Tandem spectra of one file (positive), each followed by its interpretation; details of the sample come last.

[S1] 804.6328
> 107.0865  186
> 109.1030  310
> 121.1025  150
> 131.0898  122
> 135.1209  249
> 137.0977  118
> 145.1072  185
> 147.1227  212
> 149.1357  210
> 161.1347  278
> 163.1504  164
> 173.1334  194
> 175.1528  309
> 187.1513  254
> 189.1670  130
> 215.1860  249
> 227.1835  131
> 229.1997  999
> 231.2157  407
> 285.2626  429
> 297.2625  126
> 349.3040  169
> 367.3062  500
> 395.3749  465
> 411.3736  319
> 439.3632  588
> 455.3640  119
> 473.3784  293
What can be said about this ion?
Fragments with one fitting formula: 137.0977 C9H13O+, 107.0865 C8H11+. No confident formula. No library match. Elutes at 17.9 min.

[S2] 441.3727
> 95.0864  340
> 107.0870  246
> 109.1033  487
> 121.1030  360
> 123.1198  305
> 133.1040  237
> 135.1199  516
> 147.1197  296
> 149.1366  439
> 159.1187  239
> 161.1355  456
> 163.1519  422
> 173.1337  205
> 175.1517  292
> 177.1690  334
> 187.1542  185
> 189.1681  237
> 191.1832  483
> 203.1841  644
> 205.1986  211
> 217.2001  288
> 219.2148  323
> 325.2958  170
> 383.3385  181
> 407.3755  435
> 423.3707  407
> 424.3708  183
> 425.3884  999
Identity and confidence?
Fragments with one fitting formula: 107.0870 C8H11+, 95.0864 C7H11+. No confident formula. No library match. Elutes at 18.0 min.

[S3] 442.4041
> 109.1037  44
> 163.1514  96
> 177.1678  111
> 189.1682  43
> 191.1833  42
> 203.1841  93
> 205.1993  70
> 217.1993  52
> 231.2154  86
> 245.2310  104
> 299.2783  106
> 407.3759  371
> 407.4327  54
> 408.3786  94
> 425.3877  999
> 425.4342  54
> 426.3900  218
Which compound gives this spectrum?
The ion is C30H52NO+. This scan alone may not settle the call. Much of the strong signal is not assigned to this ion. Elutes at 17.8 min.

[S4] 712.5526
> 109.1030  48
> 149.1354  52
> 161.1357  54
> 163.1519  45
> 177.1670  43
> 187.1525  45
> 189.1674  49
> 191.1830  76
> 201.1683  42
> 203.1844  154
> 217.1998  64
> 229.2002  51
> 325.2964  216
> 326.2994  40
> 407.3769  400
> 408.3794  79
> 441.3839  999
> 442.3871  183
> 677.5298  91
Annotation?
Best ion formula, uncertain: C44H74NO6+. This scan alone may not settle the call. Elutes at 17.9 min.

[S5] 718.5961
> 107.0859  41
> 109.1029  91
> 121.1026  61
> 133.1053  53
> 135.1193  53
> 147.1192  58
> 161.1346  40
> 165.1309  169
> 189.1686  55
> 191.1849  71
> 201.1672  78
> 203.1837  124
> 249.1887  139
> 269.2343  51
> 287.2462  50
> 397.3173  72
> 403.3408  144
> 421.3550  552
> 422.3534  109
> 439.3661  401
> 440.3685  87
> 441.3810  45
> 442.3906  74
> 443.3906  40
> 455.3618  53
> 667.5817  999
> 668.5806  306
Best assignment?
Best ion formula, uncertain: C44H80NO6+. Elutes at 17.9 min.

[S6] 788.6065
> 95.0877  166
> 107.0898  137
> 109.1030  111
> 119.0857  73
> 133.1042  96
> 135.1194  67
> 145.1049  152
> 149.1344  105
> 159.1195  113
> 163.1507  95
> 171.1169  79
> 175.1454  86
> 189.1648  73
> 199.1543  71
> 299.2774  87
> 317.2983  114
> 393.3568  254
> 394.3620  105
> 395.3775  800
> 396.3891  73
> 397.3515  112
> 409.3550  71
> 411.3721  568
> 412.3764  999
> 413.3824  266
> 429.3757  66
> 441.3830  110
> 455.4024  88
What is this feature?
No confident formula. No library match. Elutes at 17.8 min.

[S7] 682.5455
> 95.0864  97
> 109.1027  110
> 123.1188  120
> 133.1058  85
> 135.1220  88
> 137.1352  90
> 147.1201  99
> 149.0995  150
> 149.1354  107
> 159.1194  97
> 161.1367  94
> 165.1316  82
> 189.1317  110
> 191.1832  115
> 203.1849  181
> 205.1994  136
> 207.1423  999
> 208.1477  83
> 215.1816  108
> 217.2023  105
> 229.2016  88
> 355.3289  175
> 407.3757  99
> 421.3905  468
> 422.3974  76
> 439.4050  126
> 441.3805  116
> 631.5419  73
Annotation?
Fragments with one fitting formula: 109.1027 C8H13+, 95.0864 C7H11+. No confident formula. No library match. Elutes at 17.8 min.

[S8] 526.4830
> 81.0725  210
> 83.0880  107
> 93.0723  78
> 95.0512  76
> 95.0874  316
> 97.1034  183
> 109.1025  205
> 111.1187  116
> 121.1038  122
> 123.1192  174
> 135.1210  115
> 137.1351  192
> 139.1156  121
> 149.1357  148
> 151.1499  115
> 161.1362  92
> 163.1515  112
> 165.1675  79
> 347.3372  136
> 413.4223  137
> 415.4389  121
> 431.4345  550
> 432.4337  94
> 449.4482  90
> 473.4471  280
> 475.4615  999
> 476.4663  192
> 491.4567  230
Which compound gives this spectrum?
Best ion formula, uncertain: C32H64NO4+. Elutes at 18.0 min.

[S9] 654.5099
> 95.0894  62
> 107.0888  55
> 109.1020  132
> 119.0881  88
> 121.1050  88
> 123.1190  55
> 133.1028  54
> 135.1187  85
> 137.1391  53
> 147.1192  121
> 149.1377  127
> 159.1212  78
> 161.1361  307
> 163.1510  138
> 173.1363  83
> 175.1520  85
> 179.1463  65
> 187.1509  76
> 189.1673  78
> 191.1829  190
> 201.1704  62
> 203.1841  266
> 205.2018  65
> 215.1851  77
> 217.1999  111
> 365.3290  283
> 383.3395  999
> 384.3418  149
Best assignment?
Best ion formula, uncertain: C41H68NO5+. This scan alone may not settle the call. Elutes at 18.0 min.
Peak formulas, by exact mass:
- 109.1020 C8H13+

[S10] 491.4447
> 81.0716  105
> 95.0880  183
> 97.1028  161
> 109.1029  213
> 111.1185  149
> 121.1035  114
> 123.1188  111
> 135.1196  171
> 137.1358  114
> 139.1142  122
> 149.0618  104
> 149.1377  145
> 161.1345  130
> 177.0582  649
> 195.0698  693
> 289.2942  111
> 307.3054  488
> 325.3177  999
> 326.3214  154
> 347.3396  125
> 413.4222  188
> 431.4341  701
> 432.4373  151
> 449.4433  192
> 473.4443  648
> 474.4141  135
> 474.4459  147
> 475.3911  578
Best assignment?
Best ion formula, uncertain: C32H59O3+. This ion alone may not settle the call. Much of the strong signal is not assigned to this ion. Elutes at 18.0 min.

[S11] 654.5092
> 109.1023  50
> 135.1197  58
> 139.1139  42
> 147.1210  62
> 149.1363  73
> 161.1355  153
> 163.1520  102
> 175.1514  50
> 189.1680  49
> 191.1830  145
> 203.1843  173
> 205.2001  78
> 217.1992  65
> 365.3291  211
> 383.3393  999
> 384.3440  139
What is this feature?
The ion is C41H68NO5+. This scan alone may not settle the call. Elutes at 18.0 min.
Peak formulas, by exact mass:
- 109.1023 C8H13+

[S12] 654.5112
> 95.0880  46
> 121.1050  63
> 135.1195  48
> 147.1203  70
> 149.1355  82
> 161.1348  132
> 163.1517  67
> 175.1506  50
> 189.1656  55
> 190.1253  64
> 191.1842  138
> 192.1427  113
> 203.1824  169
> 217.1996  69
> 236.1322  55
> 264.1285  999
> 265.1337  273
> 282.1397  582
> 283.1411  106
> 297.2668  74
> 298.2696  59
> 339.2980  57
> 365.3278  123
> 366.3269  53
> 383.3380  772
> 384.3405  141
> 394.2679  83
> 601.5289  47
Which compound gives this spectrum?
Best ion formula, uncertain: C41H68NO5+. This scan alone may not settle the call. Much of the strong signal is not assigned to this ion. Elutes at 17.8 min.

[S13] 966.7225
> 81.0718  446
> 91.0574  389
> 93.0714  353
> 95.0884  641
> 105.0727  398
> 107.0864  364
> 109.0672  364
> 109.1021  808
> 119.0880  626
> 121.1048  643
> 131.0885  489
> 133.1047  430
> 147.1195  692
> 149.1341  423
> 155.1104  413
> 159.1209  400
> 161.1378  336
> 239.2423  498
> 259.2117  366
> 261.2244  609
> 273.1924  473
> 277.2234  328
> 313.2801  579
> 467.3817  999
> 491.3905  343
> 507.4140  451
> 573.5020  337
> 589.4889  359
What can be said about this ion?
Fragments with one fitting formula: 109.1021 C8H13+, 107.0864 C8H11+, 93.0714 C7H9+. No confident formula. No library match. Elutes at 17.9 min.

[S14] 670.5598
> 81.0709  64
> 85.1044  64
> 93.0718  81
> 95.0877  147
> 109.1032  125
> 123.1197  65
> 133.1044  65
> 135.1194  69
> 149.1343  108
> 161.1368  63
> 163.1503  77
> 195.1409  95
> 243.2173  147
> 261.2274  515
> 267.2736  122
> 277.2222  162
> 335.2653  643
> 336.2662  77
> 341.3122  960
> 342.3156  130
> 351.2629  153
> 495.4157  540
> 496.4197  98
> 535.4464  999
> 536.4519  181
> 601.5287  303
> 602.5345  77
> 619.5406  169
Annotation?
The ion is C39H76NO7+. This scan alone may not settle the call. Elutes at 17.8 min.
Peak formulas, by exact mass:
- 81.0709 C6H9+

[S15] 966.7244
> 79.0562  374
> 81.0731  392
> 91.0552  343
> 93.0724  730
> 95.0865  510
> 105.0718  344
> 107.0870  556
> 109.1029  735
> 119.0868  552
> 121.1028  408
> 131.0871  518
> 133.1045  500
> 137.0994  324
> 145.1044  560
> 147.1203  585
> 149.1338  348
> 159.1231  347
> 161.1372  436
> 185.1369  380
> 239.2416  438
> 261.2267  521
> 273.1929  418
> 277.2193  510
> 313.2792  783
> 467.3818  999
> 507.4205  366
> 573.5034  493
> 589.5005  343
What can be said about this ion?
Fragments with one fitting formula: 109.1029 C8H13+, 107.0870 C8H11+, 95.0865 C7H11+. No confident formula. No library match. Elutes at 17.9 min.

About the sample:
Source given for the study: eudicotyledons
MS platform: Maxis II q-TOF
Study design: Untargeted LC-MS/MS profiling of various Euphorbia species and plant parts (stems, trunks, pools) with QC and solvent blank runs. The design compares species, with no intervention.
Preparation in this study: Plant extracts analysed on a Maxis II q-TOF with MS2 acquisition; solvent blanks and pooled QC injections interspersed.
Project: Various plant parts
